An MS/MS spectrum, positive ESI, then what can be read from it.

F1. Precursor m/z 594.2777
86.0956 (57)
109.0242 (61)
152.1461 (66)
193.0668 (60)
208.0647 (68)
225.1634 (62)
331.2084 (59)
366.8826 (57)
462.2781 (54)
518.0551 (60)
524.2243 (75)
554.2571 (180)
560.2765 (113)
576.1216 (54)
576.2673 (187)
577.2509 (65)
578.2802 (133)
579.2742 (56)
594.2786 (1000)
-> Ion formula probably C30H41N3NaO8+. (p = 0.62). Retention 4.9 min.
Peak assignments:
  594.2786 C30H41N3NaO8+ precursor
  577.2509 C30H38N2NaO8+
  576.2673 C30H39N3NaO7+
  554.2571 C28H39N2NaO8+•
  524.2243 C27H35NNaO8+
  331.2084 C15H32NaO6+
  225.1634 C17H21+
  86.0956 C5H12N+

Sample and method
Organism or sample type: Mus musculus
Acquired on: maXis
Sample: health: healthy; method: C18 reverse phase, ESI positive, maXis Impact HD; extract: methanol-water (7:3); treatment: gavage of Tyrosocholic acid; material: gall bladder; background: antibiotic treated (ampicillin, vancomycin, neomycin, metronidazole)
Data set: Antibiotic Mice All Tissue
